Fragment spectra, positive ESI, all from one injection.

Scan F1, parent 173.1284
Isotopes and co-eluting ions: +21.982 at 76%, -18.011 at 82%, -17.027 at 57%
[(58.0653,16) (C3H8N+) / (68.8809,16) / (70.0652,46) (C4H8N+) / (84.0806,100) (C5H10N+ (C3H7NO2 lost)) / (130.0871,17) (C6H12NO2+ (C2H5N lost))]
Annotation?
Likely formula C8H16N2O2 ([M+H]+, ion C8H17N2O2+). Confidence 0.85. tR 830 s. CE 50.

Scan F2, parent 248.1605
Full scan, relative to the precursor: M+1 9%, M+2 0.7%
[(56.0494,13) (C3H6N+) / (74.0599,40) (C3H8NO+) / (84.0807,100) (C5H10N+) / (129.1022,23) (C6H13N2O+) / (130.0862,27) (C6H12NO2+) / (147.1128,18) (C6H15N2O2+)]
Annotation?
Likely Thr-Lys, CC(O)C(N)C(=O)NC(CCCCN)C(=O)O or a close isomer (C10H21N3O4, [M+H]+). Class: Carboxylic acids and derivatives. Confidence 0.73. tR 830 s. CE 50.
Candidates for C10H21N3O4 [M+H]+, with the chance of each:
- Thr-Lys, CC(O)C(N)C(=O)NC(CCCCN)C(=O)O, p=0.73
- none of these, p=0.27

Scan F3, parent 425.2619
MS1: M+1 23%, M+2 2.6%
[(60.0555,9) / (70.0650,100) (C4H8N+) / (86.0965,6) (C5H12N+) / (95.0605,9) (C5H7N2+) / (98.0604,6) (C5H8NO+) / (110.0712,63) (C5H8N3+) / (112.0869,30) (C5H10N3+) / (115.0867,5) (C5H11N2O+) / (140.0820,5) (C6H10N3O+) / (156.0766,35) (C6H10N3O2+) / (157.1087,8) (C6H13N4O+) / (175.1188,8) (C6H15N4O2+) / (183.1494,5) (C10H19N2O+) / (225.1712,25) (C11H21N4O+) / (242.1993,4) / (270.1931,4) (C12H24N5O2+) / (271.1767,13) (C12H23N4O3+) / (288.2030,33) (C12H26N5O3+) / (408.2361,4) (C18H30N7O4+ (NH3 lost)) / (425.2632,17) (precursor)]
Identity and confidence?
[M+H]+ of C18H32N8O4; a weak lead is CC(C)CC(NC(=O)C(N)CCCN=C(N)N)C(=O)NC(Cc1cnc[nH]1)C(=O)O or something close to it. Class: Polypeptides. Confidence 0.52. tR 830 s. CE 50.
Candidates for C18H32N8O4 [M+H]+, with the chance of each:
- CC(C)CC(NC(=O)C(N)CCCN=C(N)N)C(=O)NC(Cc1cnc[nH]1)C(=O)O, p=0.13
- CCC(C)C(NC(=O)C(N)CCCN=C(N)N)C(=O)NC(Cc1cnc[nH]1)C(=O)O, p=0.06
- none of these, p=0.81

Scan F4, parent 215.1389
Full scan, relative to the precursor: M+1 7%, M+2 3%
[(70.0651,100) (C4H8N+)]
Which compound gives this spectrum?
Likely H-Pro-Val-OH, CC(C)C(NC(=O)C1CCCN1)C(=O)O or a close isomer (C10H18N2O3, [M+H]+). Class: Carboxylic acids and derivatives. Confidence 0.78. tR 831 s. CE 50.
Candidates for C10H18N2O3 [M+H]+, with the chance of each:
- H-Pro-Val-OH, CC(C)C(NC(=O)C1CCCN1)C(=O)O, p=0.78
- none of these, p=0.22

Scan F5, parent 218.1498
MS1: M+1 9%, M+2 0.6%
[(60.0444,12) (C2H6NO+) / (72.0808,9) (C4H10N+) / (74.0601,18) (C3H8NO+) / (84.0807,95) (C5H10N+) / (85.0840,100) / (86.0968,11) (C5H12N+) / (129.1020,15) (C6H13N2O+ (C3H7NO2 lost)) / (130.0865,22) (C6H12NO2+ (C3H8N2O lost)) / (130.1059,27) / (131.0899,31) / (147.1129,11) (C6H15N2O2+ (C3H5NO lost)) / (148.1164,21)]
Identity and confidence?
Ion formula C9H20N3O3+; adduct and structure open. Confidence 0.95. tR 830 s. CE 50.

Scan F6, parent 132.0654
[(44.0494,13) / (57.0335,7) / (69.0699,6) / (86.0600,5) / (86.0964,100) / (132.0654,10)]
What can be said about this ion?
Ion formula C5H10NO3+; adduct and structure open. Some main peaks are unassigned, so the spectrum may be mixed. The spectrum may be mixed. tR 831 s. CE 50.

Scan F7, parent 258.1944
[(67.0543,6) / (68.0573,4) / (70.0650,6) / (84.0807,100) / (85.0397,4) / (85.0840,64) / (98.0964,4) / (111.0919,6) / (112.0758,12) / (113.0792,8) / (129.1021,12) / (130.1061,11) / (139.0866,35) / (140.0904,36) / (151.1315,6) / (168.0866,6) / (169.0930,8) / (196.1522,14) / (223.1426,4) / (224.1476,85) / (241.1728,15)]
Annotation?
Small ions: 139.0866 C7H11N2O+, 111.0919 C6H11N2+, 84.0807 C5H10N+, 70.0650 C4H8N+, 67.0543 C5H7+. The spectrum may be mixed. tR 831 s. CE 50.

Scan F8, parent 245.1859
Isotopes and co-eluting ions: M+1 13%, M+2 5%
[(69.0699,6) (C5H9+) / (70.0651,19) (C4H8N+) / (84.0808,7) (C5H10N+) / (86.0963,100) (C5H12N+)]
Best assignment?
[M+H]+ of C12H24N2O3; a weak lead is H-Leu-Ile-OH, CCC(C)C(NC(=O)C(N)CC(C)C)C(=O)O or something close to it. Class: Carboxylic acids and derivatives. Confidence 0.57. tR 830 s. CE 50.

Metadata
Species: Escherichia coli
Acquired on: Thermo Orbitrap Exploris 240
This injection: strain: clinical isolate; time: 0 h; material: culture supernatant; dose: 4x MIC
Dataset: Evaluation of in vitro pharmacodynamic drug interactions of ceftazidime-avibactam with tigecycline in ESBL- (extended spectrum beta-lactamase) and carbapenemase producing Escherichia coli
